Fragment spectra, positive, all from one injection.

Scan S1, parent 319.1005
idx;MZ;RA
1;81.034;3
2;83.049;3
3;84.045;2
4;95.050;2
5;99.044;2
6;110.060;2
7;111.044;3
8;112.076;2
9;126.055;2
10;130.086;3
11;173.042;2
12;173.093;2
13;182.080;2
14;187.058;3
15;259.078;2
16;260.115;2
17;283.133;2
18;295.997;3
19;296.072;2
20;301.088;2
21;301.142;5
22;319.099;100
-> Ion formula C11H20NaO9+; adduct and structure open. A better scan would help confirm this. It comes off at 58 s.

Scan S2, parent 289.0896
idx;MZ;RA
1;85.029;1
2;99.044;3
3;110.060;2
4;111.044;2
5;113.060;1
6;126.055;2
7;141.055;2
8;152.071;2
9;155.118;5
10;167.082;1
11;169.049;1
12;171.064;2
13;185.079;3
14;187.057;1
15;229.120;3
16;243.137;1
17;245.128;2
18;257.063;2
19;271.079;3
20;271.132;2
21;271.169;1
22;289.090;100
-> Tentative composition C10H18NaO8+. It comes off at 59 s.

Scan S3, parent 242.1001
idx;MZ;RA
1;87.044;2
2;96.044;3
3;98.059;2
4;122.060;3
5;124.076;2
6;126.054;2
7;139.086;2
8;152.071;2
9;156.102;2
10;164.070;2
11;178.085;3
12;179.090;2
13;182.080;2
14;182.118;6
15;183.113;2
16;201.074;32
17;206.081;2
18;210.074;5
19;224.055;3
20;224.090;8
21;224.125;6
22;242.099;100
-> Tentative composition C9H17NNaO5+. It comes off at 59 s.
Peaks:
m/z 242.099 precursor
m/z 224.090 C9H15NNaO4+ (loss of H2O)
m/z 210.074 C8H13NNaO4+ (loss of CH4O)
m/z 201.074 C7H14NaO5+ (loss of C2H3N)
m/z 156.102 C8H14NO2+ (loss of CH3NaO3)
m/z 152.071 C8H10NO2+ (loss of CH7NaO3)
m/z 126.054 C6H8NO2+
m/z 124.076 C7H10NO+
m/z 122.060 C7H8NO+
m/z 98.059 C5H8NO+
m/z 96.044 C5H6NO+
m/z 87.044 C4H7O2+

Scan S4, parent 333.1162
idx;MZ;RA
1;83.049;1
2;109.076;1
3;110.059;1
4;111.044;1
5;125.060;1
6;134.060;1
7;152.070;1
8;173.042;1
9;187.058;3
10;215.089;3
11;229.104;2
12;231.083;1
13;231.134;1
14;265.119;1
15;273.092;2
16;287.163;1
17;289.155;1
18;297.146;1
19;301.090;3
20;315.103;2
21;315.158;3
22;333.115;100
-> Tentative composition C12H22NaO9+. A better scan would help confirm this. It comes off at 60 s.

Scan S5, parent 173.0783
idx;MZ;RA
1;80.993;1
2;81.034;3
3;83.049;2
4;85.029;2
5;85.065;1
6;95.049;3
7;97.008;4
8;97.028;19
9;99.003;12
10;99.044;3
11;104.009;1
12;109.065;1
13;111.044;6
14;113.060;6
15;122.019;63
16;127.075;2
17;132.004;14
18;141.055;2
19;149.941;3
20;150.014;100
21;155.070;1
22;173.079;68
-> Tentative composition C6H14NaO4+. Some main peaks are unassigned, so the spectrum may be mixed. It comes off at 66 s.

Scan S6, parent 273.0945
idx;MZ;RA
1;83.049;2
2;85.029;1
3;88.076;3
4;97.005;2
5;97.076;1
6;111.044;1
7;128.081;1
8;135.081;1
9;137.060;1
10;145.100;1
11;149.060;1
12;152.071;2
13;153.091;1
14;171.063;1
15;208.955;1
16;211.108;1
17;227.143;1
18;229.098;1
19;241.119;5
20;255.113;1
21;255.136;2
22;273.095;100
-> Fragments with one fitting formula: 152.071 C8H10NO2+, 135.081 C9H11O+, 111.044 C6H7O2+, 97.076 C5H9N2+, 88.076 C4H10NO+, 85.029 C4H5O2+, 83.049 C5H7O+. It comes off at 67 s.

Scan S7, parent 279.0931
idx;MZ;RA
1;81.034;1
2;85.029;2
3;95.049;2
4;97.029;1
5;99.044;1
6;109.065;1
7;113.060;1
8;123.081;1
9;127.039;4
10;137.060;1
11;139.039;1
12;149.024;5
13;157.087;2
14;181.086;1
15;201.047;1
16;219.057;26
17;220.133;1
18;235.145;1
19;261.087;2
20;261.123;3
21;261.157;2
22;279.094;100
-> Tentative composition C18H16OP+. It comes off at 68 s.

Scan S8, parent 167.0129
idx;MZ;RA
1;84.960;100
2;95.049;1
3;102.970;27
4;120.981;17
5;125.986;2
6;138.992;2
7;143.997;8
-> Likely inorganic or metal-containing ion. It comes off at 68 s.

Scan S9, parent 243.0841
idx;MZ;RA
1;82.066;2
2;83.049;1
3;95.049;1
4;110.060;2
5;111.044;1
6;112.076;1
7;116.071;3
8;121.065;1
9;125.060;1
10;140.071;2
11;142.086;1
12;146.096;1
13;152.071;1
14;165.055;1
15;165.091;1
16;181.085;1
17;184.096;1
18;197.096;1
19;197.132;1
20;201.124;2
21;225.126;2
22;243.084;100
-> Tentative composition C9H16NaO6+. Another ion of the same compound would help confirm this. It comes off at 69 s.

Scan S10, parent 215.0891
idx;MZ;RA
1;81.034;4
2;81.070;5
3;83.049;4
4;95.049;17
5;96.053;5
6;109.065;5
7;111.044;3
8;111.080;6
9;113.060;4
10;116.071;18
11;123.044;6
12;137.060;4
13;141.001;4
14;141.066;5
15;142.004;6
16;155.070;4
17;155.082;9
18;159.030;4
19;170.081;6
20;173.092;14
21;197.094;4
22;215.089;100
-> Tentative composition C8H16NaO5+. It comes off at 69 s.

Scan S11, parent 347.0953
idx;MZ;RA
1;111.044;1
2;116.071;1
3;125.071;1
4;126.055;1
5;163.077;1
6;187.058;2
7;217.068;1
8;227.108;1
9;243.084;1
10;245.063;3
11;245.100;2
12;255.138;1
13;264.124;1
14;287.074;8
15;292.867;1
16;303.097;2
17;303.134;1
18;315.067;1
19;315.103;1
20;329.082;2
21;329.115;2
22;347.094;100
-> Tentative composition C12H20NaO10+. It comes off at 69 s.
Ranked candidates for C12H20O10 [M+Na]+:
O=C1OC(CC(O)CO)(C(O)CO)C(OCC(O)CO)=C1O 5%
CC(O)(CC(=O)O)CC(=O)OCC1OC(O)C(O)C(O)C1O 4%
O=C1OC(C(O)C(O)(CC(O)CO)CC(O)CO)C(O)=C1O 3%
none of these 88%
Peaks:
m/z 347.094 precursor
m/z 287.074 C10H16NaO8+ (loss of C2H4O2)
m/z 245.100 C9H18NaO6+
m/z 245.063 C8H14NaO7+
m/z 243.084 C9H16NaO6+
m/z 217.068 C7H14NaO6+
m/z 187.058 C6H12NaO5+
m/z 111.044 C6H7O2+

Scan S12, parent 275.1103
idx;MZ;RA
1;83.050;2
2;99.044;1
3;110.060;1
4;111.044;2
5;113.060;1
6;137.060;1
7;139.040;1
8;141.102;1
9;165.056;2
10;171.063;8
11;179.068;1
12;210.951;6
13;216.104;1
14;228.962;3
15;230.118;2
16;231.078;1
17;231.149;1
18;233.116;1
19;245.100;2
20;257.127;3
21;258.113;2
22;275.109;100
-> Tentative composition C10H20NaO7+. It comes off at 72 s.

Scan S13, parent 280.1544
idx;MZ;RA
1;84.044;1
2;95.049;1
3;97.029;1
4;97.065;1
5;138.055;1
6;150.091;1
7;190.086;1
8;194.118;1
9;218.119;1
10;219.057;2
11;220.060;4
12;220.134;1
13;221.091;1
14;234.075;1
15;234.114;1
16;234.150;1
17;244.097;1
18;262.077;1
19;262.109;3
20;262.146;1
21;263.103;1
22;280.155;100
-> Tentative composition C15H22NO4+. It comes off at 72 s.

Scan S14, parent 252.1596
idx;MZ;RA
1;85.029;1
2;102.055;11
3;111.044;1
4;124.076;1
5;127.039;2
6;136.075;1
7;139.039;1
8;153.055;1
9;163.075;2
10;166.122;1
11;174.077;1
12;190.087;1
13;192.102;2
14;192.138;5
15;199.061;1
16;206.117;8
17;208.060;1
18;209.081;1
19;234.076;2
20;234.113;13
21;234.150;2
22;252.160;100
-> Tentative composition C14H22NO3+. It comes off at 74 s.
Peaks:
m/z 252.160 precursor
m/z 234.150 C14H20NO2+ (loss of H2O)
m/z 206.117 C12H16NO2+ (loss of C2H6O)
m/z 192.138 C12H18NO+ (loss of C2H4O2)
m/z 192.102 C11H14NO2+ (loss of C3H8O)
m/z 190.087 C11H12NO2+ (loss of C3H10O)
m/z 166.122 C10H16NO+ (loss of C4H6O2)
m/z 163.075 C10H11O2+ (loss of C4H11NO)
m/z 153.055 C8H9O3+ (loss of C6H13N)
m/z 139.039 C7H7O3+
m/z 136.075 C8H10NO+
m/z 127.039 C6H7O3+
m/z 124.076 C7H10NO+
m/z 111.044 C6H7O2+
m/z 102.055 C4H8NO2+
m/z 85.029 C4H5O2+

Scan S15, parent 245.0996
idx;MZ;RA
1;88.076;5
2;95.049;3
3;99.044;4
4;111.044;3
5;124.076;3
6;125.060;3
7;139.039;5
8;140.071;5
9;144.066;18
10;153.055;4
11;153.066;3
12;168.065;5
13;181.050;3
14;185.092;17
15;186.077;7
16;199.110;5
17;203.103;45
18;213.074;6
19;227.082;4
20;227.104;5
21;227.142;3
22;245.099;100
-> Tentative composition C9H18NaO6+. A better scan would help confirm this. It comes off at 85 s.

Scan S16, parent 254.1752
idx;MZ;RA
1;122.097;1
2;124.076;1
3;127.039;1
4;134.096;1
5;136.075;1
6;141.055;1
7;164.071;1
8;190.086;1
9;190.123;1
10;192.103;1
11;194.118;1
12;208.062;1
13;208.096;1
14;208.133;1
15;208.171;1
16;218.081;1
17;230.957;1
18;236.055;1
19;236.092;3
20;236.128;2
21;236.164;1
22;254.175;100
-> Tentative composition C14H24NO3+. It comes off at 86 s.

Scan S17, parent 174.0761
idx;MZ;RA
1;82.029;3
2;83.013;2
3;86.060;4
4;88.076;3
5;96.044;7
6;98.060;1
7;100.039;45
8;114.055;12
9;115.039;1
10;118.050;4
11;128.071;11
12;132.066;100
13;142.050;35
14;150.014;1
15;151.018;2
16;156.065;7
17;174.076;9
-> C7H12NO4+; most likely C7H11NO4 as [M+H]+. No structure assigned. It comes off at 87 s.
Peaks:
m/z 174.076 precursor
m/z 156.065 C7H10NO3+ (loss of H2O)
m/z 142.050 C6H8NO3+ (loss of CH4O)
m/z 132.066 C5H10NO3+ (loss of C2H2O)
m/z 128.071 C6H10NO2+ (loss of CH2O2)
m/z 118.050 C4H8NO3+ (loss of C3H4O)
m/z 114.055 C5H8NO2+ (loss of C2H4O2)
m/z 100.039 C4H6NO2+ (loss of C3H6O2)
m/z 96.044 C5H6NO+ (loss of C2H6O3)

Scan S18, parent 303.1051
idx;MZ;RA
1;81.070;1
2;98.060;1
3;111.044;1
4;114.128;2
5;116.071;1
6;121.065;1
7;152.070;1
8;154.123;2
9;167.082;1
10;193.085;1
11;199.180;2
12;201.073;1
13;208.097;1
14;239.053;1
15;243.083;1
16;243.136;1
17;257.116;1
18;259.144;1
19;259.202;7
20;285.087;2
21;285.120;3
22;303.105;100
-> Neutral losses: C2H4O2 to 243.083. Fragments with one fitting formula: 121.065 C8H9O+, 116.071 C5H10NO2+, 111.044 C6H7O2+, 98.060 C5H8NO+, 81.070 C6H9+. It comes off at 93 s.

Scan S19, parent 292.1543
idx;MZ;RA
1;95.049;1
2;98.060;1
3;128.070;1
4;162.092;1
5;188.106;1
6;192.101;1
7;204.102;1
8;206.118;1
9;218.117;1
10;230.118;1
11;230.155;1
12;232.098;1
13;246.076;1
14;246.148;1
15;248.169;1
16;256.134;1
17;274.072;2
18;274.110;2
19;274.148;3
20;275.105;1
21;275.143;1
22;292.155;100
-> Ion formula C16H22NO4+; adduct and structure open. It comes off at 94 s.
Peaks:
m/z 292.155 precursor
m/z 256.134 C16H18NO2+ (loss of 2 H2O)
m/z 230.155 C15H20NO+ (loss of CH2O3)
m/z 230.118 C14H16NO2+ (loss of C2H6O2)
m/z 218.117 C13H16NO2+ (loss of C3H6O2)
m/z 206.118 C12H16NO2+ (loss of C4H6O2)
m/z 204.102 C12H14NO2+ (loss of C4H8O2)
m/z 192.101 C11H14NO2+
m/z 188.106 C12H14NO+
m/z 162.092 C10H12NO+
m/z 128.070 C6H10NO2+
m/z 98.060 C5H8NO+
m/z 95.049 C6H7O+

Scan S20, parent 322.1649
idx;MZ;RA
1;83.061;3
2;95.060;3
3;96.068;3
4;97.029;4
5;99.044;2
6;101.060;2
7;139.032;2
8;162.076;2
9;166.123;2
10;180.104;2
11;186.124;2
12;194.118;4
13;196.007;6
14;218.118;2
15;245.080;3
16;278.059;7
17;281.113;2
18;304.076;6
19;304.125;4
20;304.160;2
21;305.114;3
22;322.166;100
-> Ion formula C17H24NO5+; adduct and structure open. A better scan would help confirm this. It comes off at 97 s.

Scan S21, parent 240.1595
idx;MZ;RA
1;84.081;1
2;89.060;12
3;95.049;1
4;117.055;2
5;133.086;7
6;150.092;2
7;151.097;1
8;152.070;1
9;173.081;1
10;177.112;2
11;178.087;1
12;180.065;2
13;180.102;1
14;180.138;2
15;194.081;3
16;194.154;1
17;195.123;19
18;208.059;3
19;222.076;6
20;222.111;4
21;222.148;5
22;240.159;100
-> Tentative composition C13H22NO3+. A better scan would help confirm this. It comes off at 97 s.

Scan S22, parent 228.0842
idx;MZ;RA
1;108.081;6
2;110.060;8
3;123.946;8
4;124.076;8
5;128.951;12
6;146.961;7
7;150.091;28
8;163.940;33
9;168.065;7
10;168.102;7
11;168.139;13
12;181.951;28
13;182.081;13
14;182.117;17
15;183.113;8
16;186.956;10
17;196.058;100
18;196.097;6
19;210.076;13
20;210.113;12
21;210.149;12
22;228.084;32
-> C8H15NNaO5+; most likely C8H15NO5 as [M+Na]+. No structure assigned. It comes off at 98 s.

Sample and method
Source given for the study: environmental samples
Mass spectrometer: Q Exactive
This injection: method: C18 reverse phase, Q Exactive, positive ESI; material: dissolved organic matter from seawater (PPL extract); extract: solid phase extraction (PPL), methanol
Title: Lab ETNP 2017 and 2018
